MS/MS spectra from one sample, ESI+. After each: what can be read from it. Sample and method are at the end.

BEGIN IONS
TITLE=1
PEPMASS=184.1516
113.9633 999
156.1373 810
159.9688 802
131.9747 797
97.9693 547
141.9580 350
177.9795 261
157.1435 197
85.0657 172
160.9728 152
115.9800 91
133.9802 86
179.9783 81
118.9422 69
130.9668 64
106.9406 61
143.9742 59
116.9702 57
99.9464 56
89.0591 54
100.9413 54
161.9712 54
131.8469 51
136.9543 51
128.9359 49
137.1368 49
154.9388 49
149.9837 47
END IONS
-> Likely inorganic or metal-containing ion. Observed at 85 s.

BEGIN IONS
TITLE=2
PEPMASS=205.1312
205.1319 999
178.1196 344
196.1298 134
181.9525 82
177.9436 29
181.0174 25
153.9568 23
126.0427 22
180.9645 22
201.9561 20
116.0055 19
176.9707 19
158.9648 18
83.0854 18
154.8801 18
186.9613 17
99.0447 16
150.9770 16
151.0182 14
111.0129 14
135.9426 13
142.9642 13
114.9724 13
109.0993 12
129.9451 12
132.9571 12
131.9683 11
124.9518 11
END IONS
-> Ion formula C10H18N2NaO+; adduct and structure open. This scan alone may not settle the call. Observed at 86 s.
Annotated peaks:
  83.0854 = C6H11+ (loss of C4H7N2NaO)
  178.1196 = C9H17NNaO+ (loss of HCN)
  205.1319 = C10H18N2NaO+ precursor

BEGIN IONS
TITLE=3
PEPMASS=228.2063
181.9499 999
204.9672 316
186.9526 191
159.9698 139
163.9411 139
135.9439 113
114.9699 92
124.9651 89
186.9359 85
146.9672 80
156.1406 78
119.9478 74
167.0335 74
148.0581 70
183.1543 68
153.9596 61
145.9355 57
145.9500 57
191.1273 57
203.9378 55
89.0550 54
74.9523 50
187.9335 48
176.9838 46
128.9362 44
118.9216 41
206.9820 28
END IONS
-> Ion formula probably C12H26N3O+. This spectrum alone may not be enough to confirm it. Some main peaks are unassigned, so the spectrum may be mixed. Observed at 88 s.

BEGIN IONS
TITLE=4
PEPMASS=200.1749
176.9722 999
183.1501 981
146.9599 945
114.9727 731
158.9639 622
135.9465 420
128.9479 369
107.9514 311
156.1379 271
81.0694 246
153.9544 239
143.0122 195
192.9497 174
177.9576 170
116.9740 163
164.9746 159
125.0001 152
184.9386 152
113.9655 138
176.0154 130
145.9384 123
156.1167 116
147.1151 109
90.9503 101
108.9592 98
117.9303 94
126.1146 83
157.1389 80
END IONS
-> Ion formula C10H22N3O+; adduct and structure open. This scan alone may not settle the call. Some main peaks are unassigned, so the spectrum may be mixed. Observed at 91 s.

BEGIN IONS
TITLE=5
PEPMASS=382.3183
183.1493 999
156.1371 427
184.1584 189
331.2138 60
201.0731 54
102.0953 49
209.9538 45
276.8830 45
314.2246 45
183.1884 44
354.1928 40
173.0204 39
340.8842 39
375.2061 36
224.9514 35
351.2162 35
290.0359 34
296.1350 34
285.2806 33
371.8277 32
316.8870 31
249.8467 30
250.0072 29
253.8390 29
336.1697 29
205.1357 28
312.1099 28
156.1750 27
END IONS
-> Ion formula probably C20H40N5O2+. Another ion of the same compound would help confirm this. Observed at 91 s.
Annotated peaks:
  183.1493 = C10H19N2O+ (loss of C10H21N3O)

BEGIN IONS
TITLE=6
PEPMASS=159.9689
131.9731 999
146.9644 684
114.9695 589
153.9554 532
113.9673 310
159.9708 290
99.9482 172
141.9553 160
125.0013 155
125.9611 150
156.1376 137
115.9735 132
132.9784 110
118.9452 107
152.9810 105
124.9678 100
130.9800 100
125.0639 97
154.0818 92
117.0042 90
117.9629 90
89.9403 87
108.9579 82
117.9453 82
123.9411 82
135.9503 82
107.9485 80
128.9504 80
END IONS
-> Ion formula probably C4H2NO4S+. This scan alone may not settle the call. Some main peaks are unassigned, so the spectrum may be mixed. Observed at 97 s.

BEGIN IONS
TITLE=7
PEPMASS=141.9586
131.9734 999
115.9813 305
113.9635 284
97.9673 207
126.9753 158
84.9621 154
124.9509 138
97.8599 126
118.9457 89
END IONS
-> Likely inorganic or metal-containing ion. Observed at 105 s.

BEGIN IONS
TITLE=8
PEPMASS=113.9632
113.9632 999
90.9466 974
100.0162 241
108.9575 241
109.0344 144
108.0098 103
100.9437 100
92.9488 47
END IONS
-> Likely inorganic or metal-containing ion. Observed at 106 s.

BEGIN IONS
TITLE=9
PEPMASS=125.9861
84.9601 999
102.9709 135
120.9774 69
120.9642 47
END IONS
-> Likely calcium adduct ion: CaC3H4NO2+. Observed at 112 s.

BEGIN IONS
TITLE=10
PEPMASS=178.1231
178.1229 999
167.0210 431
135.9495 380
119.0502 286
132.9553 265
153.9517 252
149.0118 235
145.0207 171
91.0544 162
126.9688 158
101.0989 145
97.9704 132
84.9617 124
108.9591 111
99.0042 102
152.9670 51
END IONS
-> Ion formula probably C11H16NO+. This spectrum alone may not be enough to confirm it. Some main peaks are unassigned, so the spectrum may be mixed. Observed at 114 s.

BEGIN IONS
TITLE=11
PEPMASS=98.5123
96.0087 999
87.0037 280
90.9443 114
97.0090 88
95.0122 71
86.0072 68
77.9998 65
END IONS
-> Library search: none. No confident formula. Observed at 132 s.

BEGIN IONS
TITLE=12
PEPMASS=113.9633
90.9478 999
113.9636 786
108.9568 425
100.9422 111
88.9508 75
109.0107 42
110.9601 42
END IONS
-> Likely inorganic or metal-containing ion. Observed at 137 s.

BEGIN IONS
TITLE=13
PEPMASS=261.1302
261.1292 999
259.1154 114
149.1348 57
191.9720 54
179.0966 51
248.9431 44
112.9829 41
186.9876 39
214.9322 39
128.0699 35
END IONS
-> Ion formula probably C10H22NaO6+. Another ion of the same compound would help confirm this. Observed at 139 s.

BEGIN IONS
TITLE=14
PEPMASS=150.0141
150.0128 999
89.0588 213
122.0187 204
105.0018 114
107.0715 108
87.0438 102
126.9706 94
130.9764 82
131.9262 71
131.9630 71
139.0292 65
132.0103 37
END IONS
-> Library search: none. No confident formula. Losses from the precursor: CO to 122.0187. Observed at 142 s.

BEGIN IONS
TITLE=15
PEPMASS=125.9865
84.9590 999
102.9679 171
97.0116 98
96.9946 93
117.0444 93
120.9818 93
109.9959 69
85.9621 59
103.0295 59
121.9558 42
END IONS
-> Likely calcium adduct ion: CaC3H4NO2+. Observed at 143 s.

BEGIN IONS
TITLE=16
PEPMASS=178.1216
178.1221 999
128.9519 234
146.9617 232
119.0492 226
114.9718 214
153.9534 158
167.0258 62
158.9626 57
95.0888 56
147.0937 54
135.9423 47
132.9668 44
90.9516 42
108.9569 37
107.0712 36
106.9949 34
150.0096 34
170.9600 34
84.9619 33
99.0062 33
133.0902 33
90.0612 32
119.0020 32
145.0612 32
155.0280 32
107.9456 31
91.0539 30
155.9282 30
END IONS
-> Ion formula probably C11H16NO+. This scan alone may not settle the call. Observed at 152 s.

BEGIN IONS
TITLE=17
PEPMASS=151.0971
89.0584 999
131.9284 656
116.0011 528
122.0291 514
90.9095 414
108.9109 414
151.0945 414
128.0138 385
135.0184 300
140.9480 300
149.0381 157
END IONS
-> Ion formula probably C6H15O4+. Observed at 159 s.

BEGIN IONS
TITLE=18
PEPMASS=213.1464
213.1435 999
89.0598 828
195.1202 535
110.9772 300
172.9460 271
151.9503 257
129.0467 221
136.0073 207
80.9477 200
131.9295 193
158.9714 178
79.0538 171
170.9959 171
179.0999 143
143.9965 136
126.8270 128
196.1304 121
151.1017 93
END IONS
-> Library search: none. No confident formula. Observed at 166 s.

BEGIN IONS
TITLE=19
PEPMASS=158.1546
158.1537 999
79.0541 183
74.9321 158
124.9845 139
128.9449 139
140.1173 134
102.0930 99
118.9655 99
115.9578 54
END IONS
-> Ion formula probably C9H20NO+. This scan alone may not settle the call. Observed at 185 s.

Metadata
MS platform: maXis
Run type: blank
Title: AMG 500 09202016
MassIVE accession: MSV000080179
